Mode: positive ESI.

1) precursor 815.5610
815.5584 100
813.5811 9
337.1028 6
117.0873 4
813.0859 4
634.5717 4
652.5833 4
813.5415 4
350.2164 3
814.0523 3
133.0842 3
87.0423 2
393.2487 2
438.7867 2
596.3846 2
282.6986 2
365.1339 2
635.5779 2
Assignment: Ion formula probably C46H81NaO8P+. This ion alone may not settle the call. tR 6.3 min.

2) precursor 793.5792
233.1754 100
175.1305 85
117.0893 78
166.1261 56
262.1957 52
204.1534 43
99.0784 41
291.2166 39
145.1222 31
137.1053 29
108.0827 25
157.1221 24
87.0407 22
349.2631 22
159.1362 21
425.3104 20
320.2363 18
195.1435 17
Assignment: Ion formula probably C44H83NaO8P+. This ion alone may not settle the call. tR 6.3 min.

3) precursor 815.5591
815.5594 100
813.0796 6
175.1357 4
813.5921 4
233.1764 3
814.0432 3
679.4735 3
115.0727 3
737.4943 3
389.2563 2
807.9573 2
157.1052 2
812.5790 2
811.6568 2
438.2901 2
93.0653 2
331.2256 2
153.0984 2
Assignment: Ion formula probably C46H81NaO8P+. This ion alone may not settle the call. tR 6.3 min.

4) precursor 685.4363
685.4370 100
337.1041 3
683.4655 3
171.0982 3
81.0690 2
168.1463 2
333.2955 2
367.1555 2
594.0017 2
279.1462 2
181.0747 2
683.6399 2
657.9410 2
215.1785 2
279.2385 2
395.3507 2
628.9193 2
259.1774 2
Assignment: Composition C42H63NaO4P+; not identified further. This ion alone may not settle the call. tR 6.3 min.

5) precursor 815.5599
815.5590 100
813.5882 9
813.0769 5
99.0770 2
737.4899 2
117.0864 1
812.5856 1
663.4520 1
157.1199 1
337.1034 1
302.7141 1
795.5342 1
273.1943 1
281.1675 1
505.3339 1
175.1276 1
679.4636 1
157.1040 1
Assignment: Ion formula probably C46H81NaO8P+. This ion alone may not settle the call. tR 6.4 min.

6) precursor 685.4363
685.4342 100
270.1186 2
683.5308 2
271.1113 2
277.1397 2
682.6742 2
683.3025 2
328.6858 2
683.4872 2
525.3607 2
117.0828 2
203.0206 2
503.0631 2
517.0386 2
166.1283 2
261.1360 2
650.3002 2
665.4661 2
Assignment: Composition C42H63NaO4P+; not identified further. This ion alone may not settle the call. tR 6.4 min.

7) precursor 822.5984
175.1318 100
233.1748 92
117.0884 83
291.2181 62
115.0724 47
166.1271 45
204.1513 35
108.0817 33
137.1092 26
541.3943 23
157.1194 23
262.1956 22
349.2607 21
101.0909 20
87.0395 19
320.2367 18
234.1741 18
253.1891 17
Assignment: Small ions: 108.0817 C7H10N+. No confident formula. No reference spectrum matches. tR 6.5 min.

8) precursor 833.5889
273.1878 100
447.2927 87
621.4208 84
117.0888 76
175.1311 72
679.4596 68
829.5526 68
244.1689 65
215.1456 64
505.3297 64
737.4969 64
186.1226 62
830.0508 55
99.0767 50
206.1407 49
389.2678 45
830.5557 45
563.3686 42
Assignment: Ion formula probably C48H83NO8P+. What was isolated is the M+1 isotope of that ion. tR 6.5 min.

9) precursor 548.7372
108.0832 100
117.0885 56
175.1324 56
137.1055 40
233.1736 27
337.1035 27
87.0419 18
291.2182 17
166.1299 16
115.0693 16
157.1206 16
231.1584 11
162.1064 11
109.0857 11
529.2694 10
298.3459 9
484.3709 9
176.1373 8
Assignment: Small ions: 87.0419 C4H7O2+. No confident formula. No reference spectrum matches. tR 6.5 min.

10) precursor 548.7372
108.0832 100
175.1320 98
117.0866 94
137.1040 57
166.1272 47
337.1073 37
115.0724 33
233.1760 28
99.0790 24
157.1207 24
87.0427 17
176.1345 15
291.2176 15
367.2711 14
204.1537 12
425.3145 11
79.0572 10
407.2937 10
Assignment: Small ions: 87.0427 C4H7O2+. No confident formula. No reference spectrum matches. tR 6.6 min.

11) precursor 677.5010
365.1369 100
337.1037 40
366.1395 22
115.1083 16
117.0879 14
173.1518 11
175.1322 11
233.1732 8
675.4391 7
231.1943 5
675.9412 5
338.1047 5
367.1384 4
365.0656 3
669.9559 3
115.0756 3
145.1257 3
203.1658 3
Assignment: Ion formula probably C37H70N2NaO7+. A better scan would help confirm this. tR 6.6 min.

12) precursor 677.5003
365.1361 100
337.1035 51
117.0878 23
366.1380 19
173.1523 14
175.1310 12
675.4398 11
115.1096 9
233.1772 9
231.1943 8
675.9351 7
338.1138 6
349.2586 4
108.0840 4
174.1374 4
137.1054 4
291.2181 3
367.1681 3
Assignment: Ion formula probably C37H70N2NaO7+. A better scan would help confirm this. tR 6.6 min.

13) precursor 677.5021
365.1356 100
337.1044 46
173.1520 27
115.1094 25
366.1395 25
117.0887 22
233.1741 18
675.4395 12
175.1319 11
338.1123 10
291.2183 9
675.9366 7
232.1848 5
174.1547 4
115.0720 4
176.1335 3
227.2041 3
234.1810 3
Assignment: Ion formula probably C37H70N2NaO7+. A better scan would help confirm this. tR 6.6 min.

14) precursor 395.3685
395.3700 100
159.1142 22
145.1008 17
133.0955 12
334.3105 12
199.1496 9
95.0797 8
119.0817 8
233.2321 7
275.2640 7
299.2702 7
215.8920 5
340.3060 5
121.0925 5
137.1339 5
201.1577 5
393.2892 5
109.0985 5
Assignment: Small ions: 145.1008 C11H13+. No confident formula. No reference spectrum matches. tR 6.7 min.

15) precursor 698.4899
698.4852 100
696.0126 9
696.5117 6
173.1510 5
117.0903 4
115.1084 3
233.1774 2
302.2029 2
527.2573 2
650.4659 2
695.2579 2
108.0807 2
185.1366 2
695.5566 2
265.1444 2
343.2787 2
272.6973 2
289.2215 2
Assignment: Small ions: 108.0807 C7H10N+. No confident formula. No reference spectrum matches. tR 6.7 min.

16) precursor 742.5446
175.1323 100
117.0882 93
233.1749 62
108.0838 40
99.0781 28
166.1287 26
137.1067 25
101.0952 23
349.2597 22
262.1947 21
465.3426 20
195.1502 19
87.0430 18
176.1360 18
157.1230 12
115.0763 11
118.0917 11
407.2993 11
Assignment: Small ions: 157.1230 C9H17O2+, 115.0763 C6H11O2+, 87.0430 C4H7O2+. No confident formula. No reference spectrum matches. tR 6.8 min.

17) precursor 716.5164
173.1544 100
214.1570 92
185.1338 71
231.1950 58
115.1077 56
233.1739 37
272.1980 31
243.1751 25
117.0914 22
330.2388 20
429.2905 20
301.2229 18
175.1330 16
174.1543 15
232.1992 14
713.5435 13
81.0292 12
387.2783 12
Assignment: Ion formula probably C35H74NO13+. The call may need more than this one scan. tR 6.9 min.

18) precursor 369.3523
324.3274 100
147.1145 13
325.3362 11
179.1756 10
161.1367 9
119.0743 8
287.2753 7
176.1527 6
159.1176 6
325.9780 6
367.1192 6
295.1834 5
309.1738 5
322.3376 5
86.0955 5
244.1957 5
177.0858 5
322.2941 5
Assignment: Composition C27H45+; not identified further. A better scan would help confirm this. tR 7.0 min.

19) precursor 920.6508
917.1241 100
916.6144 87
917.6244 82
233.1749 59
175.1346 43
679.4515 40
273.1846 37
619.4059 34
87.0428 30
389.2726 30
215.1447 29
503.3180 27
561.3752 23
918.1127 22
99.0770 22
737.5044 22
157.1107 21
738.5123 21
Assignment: Small ions: 87.0428 C4H7O2+. No confident formula. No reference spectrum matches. tR 7.1 min.

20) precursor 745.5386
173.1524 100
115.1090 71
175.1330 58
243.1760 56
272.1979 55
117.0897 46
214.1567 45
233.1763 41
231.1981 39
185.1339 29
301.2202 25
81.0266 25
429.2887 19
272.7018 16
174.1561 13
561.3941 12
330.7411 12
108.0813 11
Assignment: Small ions: 108.0813 C7H10N+. No confident formula. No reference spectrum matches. tR 7.2 min.

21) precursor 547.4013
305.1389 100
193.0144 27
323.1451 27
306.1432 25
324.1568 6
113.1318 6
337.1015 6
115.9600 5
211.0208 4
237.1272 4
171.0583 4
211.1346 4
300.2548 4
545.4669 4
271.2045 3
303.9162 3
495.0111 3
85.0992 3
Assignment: Peaks explained: 323.1451 C17H23O6+, 305.1389 C17H21O5+, 237.1272 C17H17O+, 211.0208 C9H7O6+, 113.1318 C8H17+. Ion C33H55O6+, likely [M+H]+ of C33H54O6; structure open. Class: Benzene and substituted derivatives. tR 7.2 min.
Possible structures for C33H54O6 [M+H]+ (probability): Tris(2-ethylhexyl)trimellitate, CCCCC(CC)COC(=O)c1ccc(C(=O)OCC(CC)CCCC)c(C(=O)OCC(CC)CCCC)c1 0.30 | trioctyl benzene-1,2,4-tricarboxylate, CCCCCCCCOC(=O)c1ccc(C(=O)OCCCCCCCC)c(C(=O)OCCCCCCCC)c1 0.14 | tris(6-methylheptyl) benzene-1,2,4-tricarboxylate, CC(C)CCCCCOC(=O)c1ccc(C(=O)OCCCCCC(C)C)c(C(=O)OCCCCCC(C)C)c1 0.09 | trioctan-2-yl benzene-1,2,4-tricarboxylate, CCCCCCC(C)OC(=O)c1ccc(C(=O)OC(C)CCCCCC)c(C(=O)OC(C)CCCCCC)c1 0.04 | something else 0.43

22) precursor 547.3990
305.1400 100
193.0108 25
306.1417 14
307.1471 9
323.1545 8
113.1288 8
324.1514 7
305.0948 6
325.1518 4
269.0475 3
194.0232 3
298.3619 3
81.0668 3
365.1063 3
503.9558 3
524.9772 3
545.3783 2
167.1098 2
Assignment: [M+H]+ of C33H54O6; a weak lead is Tris(2-ethylhexyl)trimellitate, CCCCC(CC)COC(=O)c1ccc(C(=O)OCC(CC)CCCC)c(C(=O)OCC(CC)CCCC)c1 or something close to it. A better scan would help confirm this. tR 7.2 min.
Possible structures for C33H54O6 [M+H]+ (probability): Tris(2-ethylhexyl)trimellitate, CCCCC(CC)COC(=O)c1ccc(C(=O)OCC(CC)CCCC)c(C(=O)OCC(CC)CCCC)c1 0.34 | trioctyl benzene-1,2,4-tricarboxylate, CCCCCCCCOC(=O)c1ccc(C(=O)OCCCCCCCC)c(C(=O)OCCCCCCCC)c1 0.15 | CCCCCC(C)COC(=O)c1ccc(C(=O)OCCC(C)CCCC)c(C(=O)OCCCCC(C)CC)c1 0.04 | tris(2-methylheptyl) benzene-1,2,4-tricarboxylate, CCCCCC(C)COC(=O)c1ccc(C(=O)OCC(C)CCCCC)c(C(=O)OCC(C)CCCCC)c1 0.04 | something else 0.43

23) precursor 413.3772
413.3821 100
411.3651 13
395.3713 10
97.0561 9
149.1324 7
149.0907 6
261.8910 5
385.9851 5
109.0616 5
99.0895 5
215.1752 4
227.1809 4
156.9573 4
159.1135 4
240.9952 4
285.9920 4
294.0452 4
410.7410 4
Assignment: Small ions: 149.1324 C11H17+, 99.0895 C5H11N2+. No confident formula. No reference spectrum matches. tR 7.2 min.

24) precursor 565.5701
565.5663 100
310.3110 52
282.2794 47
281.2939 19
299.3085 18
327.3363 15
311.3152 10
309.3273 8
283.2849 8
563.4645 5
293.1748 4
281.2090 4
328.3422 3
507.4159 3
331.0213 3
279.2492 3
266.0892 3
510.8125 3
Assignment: [M+H]+ of C36H72N2O2; a weak lead is N-[2-(hexadecanoylamino)ethyl]octadecanamide, CCCCCCCCCCCCCCCCCC(=O)NCCNC(=O)CCCCCCCCCCCCCCC or something close to it. A better scan would help confirm this. tR 7.3 min.
Possible structures for C36H72N2O2 [M+H]+ (probability): N-[2-(hexadecanoylamino)ethyl]octadecanamide, CCCCCCCCCCCCCCCCCC(=O)NCCNC(=O)CCCCCCCCCCCCCCC 0.69 | something else 0.31

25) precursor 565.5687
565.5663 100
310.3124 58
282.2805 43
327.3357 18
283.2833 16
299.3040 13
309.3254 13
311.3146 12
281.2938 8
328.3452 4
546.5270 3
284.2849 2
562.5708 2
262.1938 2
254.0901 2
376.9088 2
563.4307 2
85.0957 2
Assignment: Assigned ions: 327.3357 C20H43N2O+, 309.3254 C20H41N2+, 299.3040 C18H39N2O+, 282.2805 C18H36NO+. Composition C36H73N2O2+; not identified further. tR 7.3 min.

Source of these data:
Organism or sample type: Homo sapiens
Instrument: maXis
Clinical group: healthy
Material: skin
Study: DrugMetabolism
Tags: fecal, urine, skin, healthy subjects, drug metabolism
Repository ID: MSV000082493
